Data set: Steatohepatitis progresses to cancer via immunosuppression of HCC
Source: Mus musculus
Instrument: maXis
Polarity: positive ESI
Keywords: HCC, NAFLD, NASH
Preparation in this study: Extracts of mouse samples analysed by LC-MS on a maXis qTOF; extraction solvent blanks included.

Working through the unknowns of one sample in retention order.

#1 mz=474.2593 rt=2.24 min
128.1077/3.6 (C7H14NO+),138.0642/3.7,
165.0550/5.9 (C9H9O3+),187.1091/4.9 (C8H15N2O3+),
201.1206/4.0,205.0905/4.0,
222.1130/18.6 (C12H16NO3+),223.1192/10.2,
229.1124/4.5 (C5H17N4O6+),236.1268/6.8 (C13H18NO3+),
293.1848/6.7,314.1312/3.6,
344.1473/4.3,375.1705/3.6,
387.7186/3.7,454.2613/4.3,
455.1271/3.6,457.2407/4.8,
471.2247/3.8,472.2082/3.9,
472.2452/5.5,474.2563/100.0 (precursor)
ID: Ion formula probably C20H36N5O8+. A better scan would help confirm this. Estimated probability 0.64.

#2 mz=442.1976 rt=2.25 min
116.0733/16.1,119.0732/15.6,
120.0772/10.8 (C3H10N3O2+),134.0969/12.1 (C9H12N+),
147.0760/10.8 (C5H11N2O3+),206.1192/14.0 (C12H16NO2+),
237.0921/15.6 (C16H13O2+),240.1403/10.6 (C16H18NO+),
252.1148/10.0 (C15H14N3O+),254.1199/12.7 (C16H16NO2+),
259.1684/11.3 (C17H23O2+),269.1295/38.3,
308.1232/11.1 (C14H18N3O5+),315.1374/78.9 (C22H19O2+),
316.1418/15.0,369.1871/21.1,
414.2003/24.0 (C22H28N3O5+),417.0405/10.0,
422.1370/11.9,439.2317/19.8,
440.1935/12.4,442.1978/100.0 (precursor)
ID: Likely formula C23H27N3O6 ([M+H]+, ion C23H28N3O6+). A better scan would help confirm this. Estimated probability 0.76.
Possible structures for C23H27N3O6 [M+H]+ (probability): CC(C)C1NC(=O)C(N)Cc2ccc(O)c(c2)Oc2ccc(cc2)CC(C(=O)O)NC1=O (in silico), p=12%; not listed, p=88%

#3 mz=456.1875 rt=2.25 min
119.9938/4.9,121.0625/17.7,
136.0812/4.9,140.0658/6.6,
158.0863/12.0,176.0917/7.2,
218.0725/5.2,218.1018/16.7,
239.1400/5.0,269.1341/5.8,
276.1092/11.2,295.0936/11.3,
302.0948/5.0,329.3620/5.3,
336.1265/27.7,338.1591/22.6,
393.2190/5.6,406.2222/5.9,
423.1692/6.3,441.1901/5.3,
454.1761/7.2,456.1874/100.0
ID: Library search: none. Formula: undetermined.

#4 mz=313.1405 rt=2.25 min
114.0660/56.3,148.0587/13.7 (C5H10NO4+),
168.1107/17.3,181.1037/19.1,
208.0987/36.8 (C11H14NO3+),209.0275/21.3,
210.1114/48.4 (C11H16NO3+),220.0827/16.6 (C8H14NO6+),
221.1038/20.2,235.1028/22.4,
236.0918/58.5 (C12H14NO4+),250.0602/18.1,
250.1069/13.7 (C13H16NO4+),253.1199/100.0 (C12H17N2O4+),
254.1284/13.7,278.0984/58.1,
279.1141/28.1,280.1051/14.4,
297.1472/14.8,302.6850/17.3,
311.0997/13.7,311.1468/30.3
ID: Ion formula probably C14H21N2O6+. A better scan would help confirm this. Estimated probability 0.78.

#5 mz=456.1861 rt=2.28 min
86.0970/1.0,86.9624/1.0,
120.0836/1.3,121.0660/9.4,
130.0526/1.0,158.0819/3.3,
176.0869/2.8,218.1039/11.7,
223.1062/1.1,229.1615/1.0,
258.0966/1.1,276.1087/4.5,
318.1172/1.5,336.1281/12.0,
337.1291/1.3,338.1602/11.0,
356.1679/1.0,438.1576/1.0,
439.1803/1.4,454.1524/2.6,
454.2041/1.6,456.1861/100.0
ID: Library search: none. Candidate ion formulas, none certain: C22H34NO5S2+ (85% of fragment height). By mass alone: 86.0970 C5H12N+.

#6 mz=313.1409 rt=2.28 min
84.0805/31.4 (C5H10N+),114.0668/46.5,
146.0713/15.5,149.0037/17.1,
180.1029/24.5 (C10H14NO2+),208.0976/57.1 (C11H14NO3+),
209.0203/16.3,219.0839/22.9 (C9H15O6+),
220.1013/23.3,234.1156/15.9,
235.1143/24.1,236.0911/89.8 (C12H14NO4+),
250.1106/37.5,253.1187/100.0 (C12H17N2O4+),
254.1186/20.0,278.0981/76.8,
279.1036/21.6,294.0607/24.5,
294.1222/17.1,296.1346/28.2,
311.1467/36.7,313.1432/39.6
ID: Ion formula probably C14H21N2O6+. A better scan would help confirm this. Estimated probability 0.74.

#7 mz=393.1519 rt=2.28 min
86.0965/9.9 (C5H12N+),120.0797/3.9 (C8H10N+),
202.0710/4.0,214.1460/3.8,
215.0762/4.6 (C7H11N4O4+),216.0884/68.4,
217.0919/6.3,225.0630/12.1,
230.1035/16.1,240.0871/39.5,
241.0956/6.0 (C14H13N2O2+),246.0998/4.0 (C11H12N5O2+),
255.1032/4.6,285.0843/3.9,
300.1081/42.1 (C14H14N5O3+),301.1143/12.1,
325.2146/4.6,361.1215/4.1 (C15H17N6O5+),
375.1376/4.6 (C16H19N6O5+),391.0998/4.8,
391.1866/5.4,393.1523/100.0 (precursor)
ID: Tentatively COC(=O)NC(C(=O)OC)C(O)Cc1c(C)nc2n(C)c3nc[nH]c3c(=O)n12 (C16H20N6O6, [M+H]+). Estimated probability 0.61.
Possible structures for C16H20N6O6 [M+H]+ (probability): COC(=O)NC(C(=O)OC)C(O)Cc1c(C)nc2n(C)c3nc[nH]c3c(=O)n12, p=61%; COC(=O)NC(CC(O)c1c(C)nc2n(C)c3nc[nH]c3c(=O)n12)C(=O)OC (in silico), p=3%; not listed, p=36%

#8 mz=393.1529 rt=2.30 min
86.0956/10.7 (C5H12N+),120.0844/6.4,
131.9252/6.5,136.0723/7.7 (C3H10N3O3+),
148.0713/12.8 (C4H10N3O3+),209.0944/6.4,
216.0887/98.4,217.0912/13.7,
230.1036/41.4,240.0888/30.4,
241.0876/9.0,246.0973/6.4,
251.1579/7.1,273.1230/8.0,
300.1102/70.5 (C14H14N5O3+),301.1116/9.4,
333.1235/6.9,359.1561/6.7,
361.1266/9.9 (C15H17N6O5+),375.1352/12.0,
391.1549/6.8,393.1495/100.0 (precursor)
ID: Tentatively COC(=O)NC(C(=O)OC)C(O)Cc1c(C)nc2n(C)c3nc[nH]c3c(=O)n12 (C16H20N6O6, [M+H]+). Estimated probability 0.61.
Possible structures for C16H20N6O6 [M+H]+ (probability): COC(=O)NC(C(=O)OC)C(O)Cc1c(C)nc2n(C)c3nc[nH]c3c(=O)n12, p=61%; COC(=O)NC(CC(O)c1c(C)nc2n(C)c3nc[nH]c3c(=O)n12)C(=O)OC (in silico), p=3%; not listed, p=36%

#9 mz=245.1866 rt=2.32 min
81.0675/8.4,86.0966/100.0 (C5H12N+),
87.0999/14.1,111.0662/9.2,
112.1099/9.5,128.0636/7.6,
130.0862/8.1 (C6H12NO2+),137.1331/7.6 (C10H17+),
147.0822/7.6,182.1151/7.3,
189.1641/7.9,198.1327/7.3,
199.1385/7.3,199.1764/8.7,
200.1931/7.9,203.1409/7.3 (C9H19N2O3+),
221.0613/8.4,225.1660/9.5,
227.0796/9.5,228.1075/8.7,
234.1628/8.9,245.1866/48.2 (precursor)
ID: Tentatively Leucylleucine, CC(C)CC(N)C(=O)NC(CC(C)C)C(=O)O or a related isomer (C12H24N2O3, [M+H]+). Class: Carboxylic acids and derivatives. Estimated probability 0.56.
Possible structures for C12H24N2O3 [M+H]+ (probability): Leucylleucine, CC(C)CC(N)C(=O)NC(CC(C)C)C(=O)O, p=10%; H-Leu-Ile-OH, CCC(C)C(NC(=O)C(N)CC(C)C)C(=O)O, p=9%; 2-(2-aminohexanoylamino)-4-methylpentanoic acid, CCCCC(N)C(=O)NC(CC(C)C)C(=O)O, p=6%; not listed, p=75%

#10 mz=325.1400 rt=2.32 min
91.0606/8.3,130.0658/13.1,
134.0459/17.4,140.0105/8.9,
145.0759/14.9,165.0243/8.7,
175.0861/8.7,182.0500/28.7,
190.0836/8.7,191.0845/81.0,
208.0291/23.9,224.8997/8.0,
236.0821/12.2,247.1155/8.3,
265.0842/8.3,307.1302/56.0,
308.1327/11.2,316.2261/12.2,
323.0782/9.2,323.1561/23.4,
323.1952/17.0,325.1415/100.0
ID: Ion formula probably C15H21N2O6+.

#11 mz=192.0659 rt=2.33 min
128.0496/8.4 (C9H6N+),146.0605/100.0 (C9H8NO+),
147.0630/8.1,174.0544/18.0 (C10H8NO2+),
192.0657/19.4 (precursor)
ID: Likely (2-oxo-2,3-dihydro-1H-indol-3-yl)acetic acid, O=C(O)CC1C(O)=Nc2ccccc21 (C10H9NO3, [M+H]+). Class: Indoles and derivatives. Estimated probability 0.78.
Possible structures for C10H9NO3 [M+H]+ (probability): (2-oxo-2,3-dihydro-1H-indol-3-yl)acetic acid, O=C(O)CC1C(O)=Nc2ccccc21, p=78%; 4-hydroxy-1,2-dihydroquinoline-2-carboxylic acid, O=C(O)C1C=C(O)c2ccccc2N1, p=3%; not listed, p=19%

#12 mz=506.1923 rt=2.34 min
86.0949/7.2 (C5H12N+),134.0621/10.2,
136.0753/8.3 (C8H10NO+),164.1071/7.5 (C10H14NO+),
209.0979/7.5 (C15H13O+),254.1171/15.0 (C16H16NO2+),
256.2973/7.3,269.1321/21.0,
298.1087/12.0 (C17H16NO4+),315.1326/76.1 (C17H19N2O4+),
316.1362/8.5,362.8951/7.3,
433.1849/10.4,433.2227/9.6,
461.1678/14.8 (C26H25N2O6+),463.2155/8.9,
478.1912/14.0,503.1845/7.8,
504.1911/7.5,504.2319/8.8,
504.2691/16.7,506.1904/100.0 (precursor)
ID: Likely formula C27H27N3O7 ([M+H]+, ion C27H28N3O7+). Class: Carboxylic acids and derivatives. A better scan would help confirm this. Estimated probability 0.92.
Possible structures for C27H27N3O7 [M+H]+ (probability): NC1Cc2ccc(O)c(c2)Oc2ccc(cc2)CC(C(=O)O)NC(=O)C(Cc2ccc(O)cc2)NC1=O (in silico), p=13%; not listed, p=87%

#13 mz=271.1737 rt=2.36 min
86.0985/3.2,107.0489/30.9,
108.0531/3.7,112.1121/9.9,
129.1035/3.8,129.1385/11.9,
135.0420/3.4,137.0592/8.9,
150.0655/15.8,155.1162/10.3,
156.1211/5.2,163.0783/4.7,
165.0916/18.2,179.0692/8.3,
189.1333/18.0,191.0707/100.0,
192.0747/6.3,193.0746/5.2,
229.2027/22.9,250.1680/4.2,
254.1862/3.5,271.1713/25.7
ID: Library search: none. Formula: undetermined. By mass alone: 129.1385 C7H17N2+, 112.1121 C7H14N+.

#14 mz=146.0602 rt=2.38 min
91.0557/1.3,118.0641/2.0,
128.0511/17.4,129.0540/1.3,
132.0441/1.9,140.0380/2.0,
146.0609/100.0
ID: The ion is C9H8NO+. A better scan would help confirm this.

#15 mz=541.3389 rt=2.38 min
98.0964/1.8 (C6H12N+),112.1093/1.4,
129.1393/7.0 (C7H17N2+),146.0662/2.1,
151.0752/1.7 (C9H11O2+),155.1196/2.7,
163.0748/3.6 (C10H11O2+),191.0697/40.6 (C11H11O3+),
192.0726/5.2,247.1450/1.6,
248.1300/5.3,303.1731/2.5,
319.1988/1.8,360.2266/1.8 (C20H30N3O3+),
362.2398/1.9 (C20H32N3O3+),377.2558/12.9,
378.2539/1.5,459.2656/1.6,
525.3185/1.7,538.2133/1.5,
538.2940/1.7,541.3367/100.0 (precursor)
ID: Likely formula C30H44N4O5 ([M+H]+, ion C30H45N4O5+). Estimated probability 0.85.

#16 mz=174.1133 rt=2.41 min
86.0961/39.9 (C5H12N+),104.0081/4.6,
105.8996/8.5,106.9923/4.4,
116.0434/3.6,128.0840/7.1,
128.1071/100.0 (C7H14NO+),129.1097/15.9,
131.0859/5.2,132.0459/5.2,
132.1016/70.6 (C6H14NO2+),133.1111/6.5,
139.0096/4.4,146.0593/13.9,
151.0184/5.2,154.0350/7.5,
155.9786/6.9,156.1029/12.5 (C8H14NO2+),
161.0705/6.9,174.1132/31.1 (precursor)
ID: Tentatively N-acetyl-l-leucine, CC(=O)NC(CC(C)C)C(=O)O or a related isomer (C8H15NO3, [M+H]+). Class: Carboxylic acids and derivatives. A better scan would help confirm this. Estimated probability 0.51.
Possible structures for C8H15NO3 [M+H]+ (probability): N-acetyl-l-leucine, CC(=O)NC(CC(C)C)C(=O)O, p=51%; N-acetyl-d-norleucine, CCCCC(NC(C)=O)C(=O)O, p=3%; not listed, p=46%

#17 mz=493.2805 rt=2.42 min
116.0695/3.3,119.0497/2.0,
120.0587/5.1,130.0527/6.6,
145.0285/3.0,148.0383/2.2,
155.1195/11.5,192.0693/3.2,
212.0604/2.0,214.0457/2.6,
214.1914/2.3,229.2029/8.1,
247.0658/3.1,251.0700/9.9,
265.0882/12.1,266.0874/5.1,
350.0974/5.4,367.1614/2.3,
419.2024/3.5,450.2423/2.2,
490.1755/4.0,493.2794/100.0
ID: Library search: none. Formula: undetermined. By mass alone: 155.1195 C8H15N2O+, 116.0695 C5H10NO2+.

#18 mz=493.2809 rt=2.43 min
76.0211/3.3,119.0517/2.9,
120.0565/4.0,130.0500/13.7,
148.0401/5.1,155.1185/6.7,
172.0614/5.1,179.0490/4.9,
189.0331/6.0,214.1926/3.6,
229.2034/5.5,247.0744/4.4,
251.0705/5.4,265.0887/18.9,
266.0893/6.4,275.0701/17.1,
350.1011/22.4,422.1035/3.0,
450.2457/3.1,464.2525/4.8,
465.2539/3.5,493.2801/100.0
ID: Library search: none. Candidate ion formulas, none certain: C28H37N4O4+ (90% of fragment height).

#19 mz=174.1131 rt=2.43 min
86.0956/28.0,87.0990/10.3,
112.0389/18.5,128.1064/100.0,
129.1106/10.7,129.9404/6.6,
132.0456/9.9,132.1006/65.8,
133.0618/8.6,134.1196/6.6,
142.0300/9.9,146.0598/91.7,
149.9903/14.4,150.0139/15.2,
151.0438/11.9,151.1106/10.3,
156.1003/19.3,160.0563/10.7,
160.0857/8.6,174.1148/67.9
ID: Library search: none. Formula: undetermined. Losses from the precursor: CH2O2 to 128.1064. By mass alone: 86.0956 C5H12N+.

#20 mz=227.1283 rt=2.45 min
85.0645/28.5 (C5H9O+),107.0852/6.9 (C8H11+),
111.0481/5.6,121.1016/8.5 (C9H13+),
131.0827/8.7,135.1150/10.3 (C10H15+),
137.0987/10.1,141.0538/6.0 (C7H9O3+),
145.1006/9.8 (C11H13+),149.0554/8.8,
149.0941/21.7,163.0755/6.3 (C10H11O2+),
163.1104/12.8 (C11H15O+),165.0898/11.6 (C10H13O2+),
167.1068/36.3 (C10H15O2+),176.0194/5.9,
179.1069/5.9 (C11H15O2+),191.1071/39.4 (C12H15O2+),
192.1074/7.3,209.1170/68.0 (C12H17O3+),
210.1244/6.2,227.1272/100.0 (precursor)
ID: Tentatively 12-hydroxyjasmonic acid, O=C(O)CC1CCC(=O)C1CC=CCCO or a related isomer (C12H18O4, [M+H]+). Estimated probability 0.68.
Possible structures for C12H18O4 [M+H]+ (probability): 12-hydroxyjasmonic acid, O=C(O)CC1CCC(=O)C1CC=CCCO, p=44%; 4'-hydroxyjasmonic acid, CC(O)C=CCC1C(=O)CCC1CC(=O)O, p=3%; not listed, p=53%

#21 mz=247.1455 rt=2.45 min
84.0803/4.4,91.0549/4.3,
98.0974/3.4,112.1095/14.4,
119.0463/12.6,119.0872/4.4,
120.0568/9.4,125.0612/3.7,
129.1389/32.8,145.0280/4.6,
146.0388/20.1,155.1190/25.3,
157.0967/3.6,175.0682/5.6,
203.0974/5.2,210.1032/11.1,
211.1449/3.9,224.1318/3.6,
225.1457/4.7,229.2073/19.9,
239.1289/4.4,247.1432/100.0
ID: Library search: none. Formula: undetermined. By mass alone: 129.1389 C7H17N2+, 125.0612 C7H9O2+, 98.0974 C6H12N+, 91.0549 C7H7+, 84.0803 C5H10N+.

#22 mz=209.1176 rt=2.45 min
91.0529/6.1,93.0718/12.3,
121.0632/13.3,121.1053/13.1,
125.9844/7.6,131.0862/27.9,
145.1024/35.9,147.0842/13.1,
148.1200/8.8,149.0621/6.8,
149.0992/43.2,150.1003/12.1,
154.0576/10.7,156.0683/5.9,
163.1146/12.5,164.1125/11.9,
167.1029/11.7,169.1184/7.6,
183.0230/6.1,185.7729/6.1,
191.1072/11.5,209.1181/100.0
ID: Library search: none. Formula: undetermined. Losses from the precursor: H2O to 191.1072, CH2O2 + H2O to 145.1024.
